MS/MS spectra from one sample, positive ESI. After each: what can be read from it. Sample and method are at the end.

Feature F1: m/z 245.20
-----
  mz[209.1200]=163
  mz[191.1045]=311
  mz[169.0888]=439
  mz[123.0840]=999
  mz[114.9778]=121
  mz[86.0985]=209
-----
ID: Reads as inorganic or metal-containing ion. A better scan would help confirm this. Elutes at 7.0 min.

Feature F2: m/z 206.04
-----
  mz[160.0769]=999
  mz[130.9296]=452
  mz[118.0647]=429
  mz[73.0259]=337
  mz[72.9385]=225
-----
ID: Reads as inorganic or metal-containing ion. A better scan would help confirm this. Elutes at 7.0 min.

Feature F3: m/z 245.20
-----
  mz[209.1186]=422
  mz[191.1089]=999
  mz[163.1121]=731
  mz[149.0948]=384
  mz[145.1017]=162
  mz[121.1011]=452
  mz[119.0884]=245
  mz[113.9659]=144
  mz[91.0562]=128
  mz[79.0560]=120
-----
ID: Reads as inorganic or metal-containing ion. A better scan would help confirm this. Elutes at 6.9 min.

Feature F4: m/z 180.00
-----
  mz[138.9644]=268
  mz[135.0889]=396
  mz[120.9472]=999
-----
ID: Reads as inorganic or metal-containing ion. A better scan would help confirm this. Elutes at 7.0 min.

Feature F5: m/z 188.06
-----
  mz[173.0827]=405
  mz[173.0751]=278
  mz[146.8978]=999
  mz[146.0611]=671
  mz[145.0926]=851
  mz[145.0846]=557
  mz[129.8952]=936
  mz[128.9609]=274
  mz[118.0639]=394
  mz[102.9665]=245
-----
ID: Reads as inorganic or metal-containing ion. A better scan would help confirm this. Elutes at 7.0 min.

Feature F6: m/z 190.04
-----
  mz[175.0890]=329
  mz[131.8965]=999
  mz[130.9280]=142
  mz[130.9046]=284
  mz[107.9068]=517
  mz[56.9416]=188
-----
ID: Reads as inorganic or metal-containing ion. A better scan would help confirm this. Elutes at 7.0 min.

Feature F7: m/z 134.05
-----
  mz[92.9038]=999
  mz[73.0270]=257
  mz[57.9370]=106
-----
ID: Reads as inorganic or metal-containing ion. A better scan would help confirm this. Elutes at 7.0 min.

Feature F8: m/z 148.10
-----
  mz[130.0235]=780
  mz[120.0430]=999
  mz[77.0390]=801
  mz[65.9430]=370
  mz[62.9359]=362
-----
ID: Reads as inorganic or metal-containing ion. A better scan would help confirm this. Elutes at 6.9 min.

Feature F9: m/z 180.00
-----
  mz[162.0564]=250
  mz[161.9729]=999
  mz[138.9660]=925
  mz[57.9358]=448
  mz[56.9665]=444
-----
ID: Reads as inorganic or metal-containing ion. A better scan would help confirm this. Elutes at 6.9 min.

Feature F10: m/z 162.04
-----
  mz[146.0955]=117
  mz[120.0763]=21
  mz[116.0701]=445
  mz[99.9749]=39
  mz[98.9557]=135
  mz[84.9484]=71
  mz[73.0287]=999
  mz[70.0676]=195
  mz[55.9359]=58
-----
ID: By mass alone: 73.0287 C3H5O2+. No confident formula. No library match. Elutes at 7.0 min.

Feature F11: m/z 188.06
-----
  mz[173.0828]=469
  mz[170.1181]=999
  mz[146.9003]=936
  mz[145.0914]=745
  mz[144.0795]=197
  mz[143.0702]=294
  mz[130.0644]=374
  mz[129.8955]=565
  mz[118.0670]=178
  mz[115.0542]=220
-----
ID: Reads as inorganic or metal-containing ion. A better scan would help confirm this. Elutes at 7.0 min.

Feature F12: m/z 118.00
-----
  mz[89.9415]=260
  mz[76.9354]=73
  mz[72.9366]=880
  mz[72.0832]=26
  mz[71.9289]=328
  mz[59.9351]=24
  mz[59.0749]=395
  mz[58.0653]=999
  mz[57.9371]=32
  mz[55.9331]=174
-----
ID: Reads as inorganic or metal-containing ion. Elutes at 6.9 min.

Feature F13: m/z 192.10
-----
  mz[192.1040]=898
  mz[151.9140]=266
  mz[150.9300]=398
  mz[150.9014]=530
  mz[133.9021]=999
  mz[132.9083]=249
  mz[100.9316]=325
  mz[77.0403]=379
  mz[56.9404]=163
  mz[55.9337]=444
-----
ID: Reads as inorganic or metal-containing ion. A better scan would help confirm this. Elutes at 7.0 min.

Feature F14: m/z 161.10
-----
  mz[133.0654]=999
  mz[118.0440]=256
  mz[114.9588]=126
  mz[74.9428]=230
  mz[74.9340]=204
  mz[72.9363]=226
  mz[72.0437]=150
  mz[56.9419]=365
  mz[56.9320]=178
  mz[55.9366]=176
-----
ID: Reads as inorganic or metal-containing ion. A better scan would help confirm this. Elutes at 7.0 min.

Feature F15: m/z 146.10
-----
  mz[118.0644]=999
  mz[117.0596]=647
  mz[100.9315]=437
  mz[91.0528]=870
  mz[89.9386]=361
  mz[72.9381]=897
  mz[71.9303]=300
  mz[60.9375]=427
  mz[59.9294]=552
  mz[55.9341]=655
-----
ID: Reads as inorganic or metal-containing ion. A better scan would help confirm this. Elutes at 6.9 min.

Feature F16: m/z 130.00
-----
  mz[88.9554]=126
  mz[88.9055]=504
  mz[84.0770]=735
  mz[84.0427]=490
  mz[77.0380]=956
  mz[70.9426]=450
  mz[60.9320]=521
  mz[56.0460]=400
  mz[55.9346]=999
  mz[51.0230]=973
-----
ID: Reads as inorganic or metal-containing ion. A better scan would help confirm this. Elutes at 6.9 min.

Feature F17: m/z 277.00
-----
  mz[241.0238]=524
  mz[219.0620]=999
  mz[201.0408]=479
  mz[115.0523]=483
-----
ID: Reads as inorganic or metal-containing ion. A better scan would help confirm this. Elutes at 7.0 min.

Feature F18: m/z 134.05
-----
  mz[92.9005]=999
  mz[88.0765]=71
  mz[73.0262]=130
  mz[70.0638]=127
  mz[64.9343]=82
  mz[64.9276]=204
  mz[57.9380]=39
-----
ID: Reads as inorganic or metal-containing ion. A better scan would help confirm this. Elutes at 7.0 min.

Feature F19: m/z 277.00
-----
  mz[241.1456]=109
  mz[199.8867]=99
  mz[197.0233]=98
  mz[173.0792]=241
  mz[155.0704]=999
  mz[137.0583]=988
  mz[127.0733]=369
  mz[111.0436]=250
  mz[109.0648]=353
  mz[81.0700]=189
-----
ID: Reads as inorganic or metal-containing ion. A better scan would help confirm this. Elutes at 6.9 min.

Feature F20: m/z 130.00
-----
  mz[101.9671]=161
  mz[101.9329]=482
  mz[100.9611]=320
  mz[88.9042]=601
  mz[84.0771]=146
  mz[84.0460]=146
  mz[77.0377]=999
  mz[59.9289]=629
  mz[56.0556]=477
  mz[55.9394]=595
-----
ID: Reads as inorganic or metal-containing ion. A better scan would help confirm this. Elutes at 7.0 min.

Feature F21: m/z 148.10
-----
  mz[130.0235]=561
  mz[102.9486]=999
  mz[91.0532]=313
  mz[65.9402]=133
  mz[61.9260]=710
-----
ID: Reads as inorganic or metal-containing ion. A better scan would help confirm this. Elutes at 7.0 min.

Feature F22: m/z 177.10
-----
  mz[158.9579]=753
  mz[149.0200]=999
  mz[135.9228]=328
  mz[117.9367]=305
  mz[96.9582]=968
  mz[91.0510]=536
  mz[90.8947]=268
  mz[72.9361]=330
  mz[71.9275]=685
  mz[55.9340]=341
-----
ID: No confident formula. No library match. Elutes at 7.0 min.

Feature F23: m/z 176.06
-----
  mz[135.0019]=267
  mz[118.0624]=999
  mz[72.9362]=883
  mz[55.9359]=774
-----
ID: Reads as inorganic or metal-containing ion. A better scan would help confirm this. Elutes at 7.0 min.

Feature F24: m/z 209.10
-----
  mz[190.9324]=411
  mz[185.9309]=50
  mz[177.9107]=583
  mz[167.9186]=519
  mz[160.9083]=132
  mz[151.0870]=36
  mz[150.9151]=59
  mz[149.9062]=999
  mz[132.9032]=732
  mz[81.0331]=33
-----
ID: Reads as inorganic or metal-containing ion. Elutes at 7.0 min.

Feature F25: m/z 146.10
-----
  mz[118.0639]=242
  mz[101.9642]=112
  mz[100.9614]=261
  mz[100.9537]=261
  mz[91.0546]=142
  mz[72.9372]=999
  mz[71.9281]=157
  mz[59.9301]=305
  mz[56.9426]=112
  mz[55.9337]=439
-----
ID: Reads as inorganic or metal-containing ion. Elutes at 7.0 min.

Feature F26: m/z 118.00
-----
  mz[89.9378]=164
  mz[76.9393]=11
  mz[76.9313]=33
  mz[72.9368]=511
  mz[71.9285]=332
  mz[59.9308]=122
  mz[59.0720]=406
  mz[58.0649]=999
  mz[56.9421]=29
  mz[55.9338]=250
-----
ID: Reads as inorganic or metal-containing ion. Elutes at 7.0 min.

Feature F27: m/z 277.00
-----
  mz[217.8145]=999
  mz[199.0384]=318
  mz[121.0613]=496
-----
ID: Reads as inorganic or metal-containing ion. A better scan would help confirm this. Elutes at 7.0 min.

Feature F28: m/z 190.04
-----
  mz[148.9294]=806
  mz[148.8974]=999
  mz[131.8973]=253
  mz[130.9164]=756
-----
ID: Reads as inorganic or metal-containing ion. A better scan would help confirm this. Elutes at 7.0 min.

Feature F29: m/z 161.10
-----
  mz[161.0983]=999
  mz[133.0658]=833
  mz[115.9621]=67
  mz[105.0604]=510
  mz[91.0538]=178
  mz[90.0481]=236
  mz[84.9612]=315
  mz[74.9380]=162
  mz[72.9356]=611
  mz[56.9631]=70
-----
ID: Reads as inorganic or metal-containing ion. A better scan would help confirm this. Elutes at 6.9 min.

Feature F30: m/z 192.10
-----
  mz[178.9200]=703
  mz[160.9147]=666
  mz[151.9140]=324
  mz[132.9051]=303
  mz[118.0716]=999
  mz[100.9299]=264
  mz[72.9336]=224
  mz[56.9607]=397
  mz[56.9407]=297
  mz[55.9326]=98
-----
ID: Reads as inorganic or metal-containing ion. A better scan would help confirm this. Elutes at 7.0 min.

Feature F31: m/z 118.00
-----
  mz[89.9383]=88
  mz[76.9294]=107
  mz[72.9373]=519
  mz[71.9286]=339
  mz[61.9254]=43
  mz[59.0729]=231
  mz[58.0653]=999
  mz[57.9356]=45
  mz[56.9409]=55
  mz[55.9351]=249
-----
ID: Reads as inorganic or metal-containing ion. Elutes at 7.0 min.

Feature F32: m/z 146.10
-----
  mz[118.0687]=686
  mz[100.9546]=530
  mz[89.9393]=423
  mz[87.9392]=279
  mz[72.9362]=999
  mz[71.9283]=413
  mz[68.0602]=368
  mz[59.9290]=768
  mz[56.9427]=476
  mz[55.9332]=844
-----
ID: Reads as inorganic or metal-containing ion. Elutes at 7.0 min.

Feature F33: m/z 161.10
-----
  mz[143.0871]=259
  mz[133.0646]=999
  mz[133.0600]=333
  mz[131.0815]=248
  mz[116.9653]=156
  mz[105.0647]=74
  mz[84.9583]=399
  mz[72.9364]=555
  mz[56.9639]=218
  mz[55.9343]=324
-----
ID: Reads as inorganic or metal-containing ion. A better scan would help confirm this. Elutes at 7.0 min.

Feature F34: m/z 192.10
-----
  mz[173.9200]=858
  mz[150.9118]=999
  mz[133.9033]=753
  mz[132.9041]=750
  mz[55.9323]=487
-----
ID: Reads as inorganic or metal-containing ion. A better scan would help confirm this. Elutes at 6.9 min.

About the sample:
Source: Mus musculus
Acquired on: ABI Sciex 5600 TripleTOF
Study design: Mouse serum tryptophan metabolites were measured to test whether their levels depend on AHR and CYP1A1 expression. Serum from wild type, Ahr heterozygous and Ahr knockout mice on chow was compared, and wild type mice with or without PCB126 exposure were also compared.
Treatment: none (chow diet)
Material: serum
Genotype: Ahr heterozygous (Ahr+/-)
Run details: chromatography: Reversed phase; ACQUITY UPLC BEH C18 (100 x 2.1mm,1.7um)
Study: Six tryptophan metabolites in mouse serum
